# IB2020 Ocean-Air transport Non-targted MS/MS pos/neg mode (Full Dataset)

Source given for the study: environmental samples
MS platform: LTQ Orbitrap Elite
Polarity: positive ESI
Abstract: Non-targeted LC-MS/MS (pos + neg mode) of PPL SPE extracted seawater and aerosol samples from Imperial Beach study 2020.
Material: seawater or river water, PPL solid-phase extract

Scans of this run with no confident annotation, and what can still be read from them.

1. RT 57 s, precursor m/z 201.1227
25-100%: [70.0644 [C4H8N+], 201.1220 [C9H17N2O3+ precursor]]
0-5%: [90.0540]
What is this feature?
Ion C9H17N2O3+, likely [M+H]+ of C9H16N2O3; structure open. Class: Carboxylic acids and derivatives. (p = 0.90).
Possible structures for C9H16N2O3 [M+H]+ (probability): COC(=O)C(C)NC(=O)C1CCCN1 (in silico): 0.10; methyl 2-[methyl-[(2S)-pyrrolidine-2-carbonyl]amino]acetate, COC(=O)CN(C)C(=O)C1CCCN1: 0.05; other: 0.85

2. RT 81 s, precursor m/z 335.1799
25-100%: [236.1115 [C9H18NO6+ (loss of C5H9NO)], 116.0697 [C5H10NO2+]]
5-25%: [317.1118, 218.1020, 215.1392, 204.0864, 289.1187, 317.1710, 72.0806 [C4H10N+], 291.1328]
Which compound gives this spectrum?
Ion C14H27N2O7+, likely [M+H]+ of C14H26N2O7; structure open. Class: Carboxylic acids and derivatives. This scan alone may not settle the call. (p = 0.91)

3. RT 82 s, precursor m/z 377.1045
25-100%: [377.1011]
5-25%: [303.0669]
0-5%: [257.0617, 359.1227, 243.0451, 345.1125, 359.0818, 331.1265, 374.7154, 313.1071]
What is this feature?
Candidate ion formulas, none certain: C19H21O6S+ (46% of fragment height).

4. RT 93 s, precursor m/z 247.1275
25-100%: [176.0905 [C7H14NO4+ (loss of C3H5NO)], 144.0645 [C6H10NO3+]]
5-25%: [187.1068 [C8H15N2O3+ (loss of C2H4O2)], 116.0697 [C5H10NO2+], 158.0804 [C7H12NO3+ (loss of C3H7NO2)], 229.1164 [C10H17N2O4+ (loss of H2O)], 155.0804 [C7H11N2O2+ (loss of C3H8O3)]]
0-5%: [215.1019 [C9H15N2O4+ (loss of CH4O)], 198.0750, 159.0637]
What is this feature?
[M+H]+ of C10H18N2O5; a weak lead is dimethyl (2R)-2-[[(2S)-2-aminopropanoyl]amino]pentanedioate, COC(=O)CCC(NC(=O)C(C)N)C(=O)OC or something close to it. Class: Carboxylic acids and derivatives. (p = 0.62).
Possible structures for C10H18N2O5 [M+H]+ (probability): dimethyl (2R)-2-[[(2S)-2-aminopropanoyl]amino]pentanedioate, COC(=O)CCC(NC(=O)C(C)N)C(=O)OC: 0.62; other: 0.38

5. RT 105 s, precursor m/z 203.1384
25-100%: [86.0956 [C5H12N+]]
5-25%: [203.1387 [C9H19N2O3+ precursor], 161.0944]
0-5%: [175.1098, 161.0584, 175.0739, 185.0950, 157.0992]
What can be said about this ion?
Ion C9H19N2O3+, likely [M+H]+ of C9H18N2O3; structure open. Class: Carboxylic acids and derivatives. (p = 0.84).
Possible structures for C9H18N2O3 [M+H]+ (probability): Leu-ala, CC(C)CC(N)C(=O)NC(C)C(=O)O: 0.36; Ala-Leu, CC(C)CC(NC(=O)C(C)N)C(=O)O: 0.06; CC(C)CNCC(=O)NC(C)C(=O)O (in silico): 0.03; other: 0.55

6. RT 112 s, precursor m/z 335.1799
25-100%: [236.1115 [C9H18NO6+ (loss of C5H9NO)], 218.1010 [C9H16NO5+], 144.0647 [C6H10NO3+], 317.1107]
5-25%: [72.0802 [C4H10N+], 289.1173, 197.1274 [C10H17N2O2+], 317.1434, 273.1243, 243.1326 [C11H19N2O4+ (loss of C3H8O3)]]
Which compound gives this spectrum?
Ion C14H27N2O7+, likely [M+H]+ of C14H26N2O7; structure open. Class: Carboxylic acids and derivatives. This scan alone may not settle the call. (p = 0.91)

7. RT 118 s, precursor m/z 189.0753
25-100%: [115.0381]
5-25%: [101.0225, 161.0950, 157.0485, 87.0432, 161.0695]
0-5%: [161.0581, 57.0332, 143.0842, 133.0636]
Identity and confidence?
Candidate ion formulas, none certain: C8H13O5+ (53% of fragment height). If right, neutral C8H12O5, [M+H]+. Assuming C8H13O5+: fragments: 157.0485 C7H9O4+, 115.0381 C5H7O3+, 101.0225 C4H5O3+, 87.0432 C4H7O2+.

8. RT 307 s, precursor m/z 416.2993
25-100%: [416.2985 [C22H42NO6+ precursor], 140.1425 [C9H18N+]]
5-25%: [123.1160 [C9H15+], 58.0646 [C3H8N+]]
0-5%: [259.1521 [C13H23O5+], 84.0801 [C5H10N+], 241.1415 [C13H21O4+], 141.1460, 81.0693 [C6H9+], 262.1326]
Annotation?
Tentative composition C22H42NO6+. (p = 0.65)

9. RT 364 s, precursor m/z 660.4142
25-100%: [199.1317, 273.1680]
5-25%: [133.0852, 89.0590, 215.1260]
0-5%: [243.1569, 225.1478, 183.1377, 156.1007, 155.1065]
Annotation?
Candidate ion formulas, none certain: C30H62NO14+ (90% of fragment height). If right, neutral C30H58O14, [M+NH4]+. Assuming C30H62NO14+: fragments: 273.1680 C14H25O5+, 215.1260 C11H19O4+, 199.1317 C11H19O3+, 133.0852 C6H13O3+, 89.0590 C4H9O2+.

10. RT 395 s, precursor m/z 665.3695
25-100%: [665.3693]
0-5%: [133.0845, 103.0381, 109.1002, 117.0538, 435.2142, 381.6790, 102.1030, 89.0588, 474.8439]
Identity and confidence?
Ion formula C30H58NaO14+; adduct and structure open. This ion alone may not settle the call.

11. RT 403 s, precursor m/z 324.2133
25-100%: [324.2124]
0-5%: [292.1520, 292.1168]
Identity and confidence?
Ion formula C16H31NNaO4+; adduct and structure open. This ion alone may not settle the call.

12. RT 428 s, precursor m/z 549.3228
25-100%: [549.3179 [C25H50NaO11+ precursor], 393.2067 [C16H34NaO9+]]
0-5%: [394.2099, 468.9774, 299.9622]
Which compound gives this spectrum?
Ion C25H50NaO11+, likely [M+Na]+ of C25H50O11; structure open. This ion alone may not settle the call. (p = 0.79)

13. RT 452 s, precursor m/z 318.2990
25-100%: [318.2985 [C18H40NO3+ precursor]]
5-25%: [256.2621 [C16H34NO+ (loss of C2H6O2)], 226.1790]
0-5%: [257.2654, 180.1736, 163.1472 [C12H19+], 300.2880 [C18H38NO2+ (loss of H2O)], 208.1685, 183.1733, 227.1630]
What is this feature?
Ion C18H40NO3+, likely [M+H]+ of C18H39NO3; structure open. (p = 0.86)

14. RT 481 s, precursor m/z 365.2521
25-100%: [183.1367 [C11H19O2+], 139.1109 [C9H15O+]]
5-25%: [89.0589 [C4H9O2+], 133.0847 [C6H13O3+], 303.1915, 195.1214 [C8H19O5+], 347.1835, 171.1368 [C10H19O2+], 273.1460, 121.1005 [C9H13+]]
What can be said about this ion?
Tentative composition C18H37O7+. (p = 0.61)

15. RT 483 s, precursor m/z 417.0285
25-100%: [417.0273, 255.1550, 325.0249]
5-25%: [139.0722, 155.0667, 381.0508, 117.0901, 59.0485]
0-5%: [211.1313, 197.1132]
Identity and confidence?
By mass alone: 117.0901 C6H13O2+, 59.0485 C3H7O+.

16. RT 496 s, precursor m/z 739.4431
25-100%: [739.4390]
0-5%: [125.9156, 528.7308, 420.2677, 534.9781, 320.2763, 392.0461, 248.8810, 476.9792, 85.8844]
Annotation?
Ion formula C34H68NaO15+; adduct and structure open. This ion alone may not settle the call.

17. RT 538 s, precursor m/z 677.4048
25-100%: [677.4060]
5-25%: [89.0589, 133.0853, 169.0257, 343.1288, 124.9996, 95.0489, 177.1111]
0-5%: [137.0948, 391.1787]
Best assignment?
By mass alone: 137.0948 C9H13O+, 133.0853 C6H13O3+, 95.0489 C6H7O+, 89.0589 C4H9O2+. Often a marker: 133.0853 (polyethylene glycol unit), 89.0589 (polyethylene glycol unit); isomers are possible.

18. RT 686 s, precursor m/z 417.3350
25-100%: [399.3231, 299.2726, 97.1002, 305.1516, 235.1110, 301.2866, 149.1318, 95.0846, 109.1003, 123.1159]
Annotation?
Mass differences fit H2O to 399.3231. By mass alone: 149.1318 C11H17+, 123.1159 C9H15+, 109.1003 C8H13+, 97.1002 C7H13+, 95.0846 C7H11+.

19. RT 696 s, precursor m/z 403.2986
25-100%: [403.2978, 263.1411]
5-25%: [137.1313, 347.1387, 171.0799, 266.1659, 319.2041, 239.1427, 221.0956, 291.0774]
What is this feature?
By mass alone: 137.1313 C10H17+.
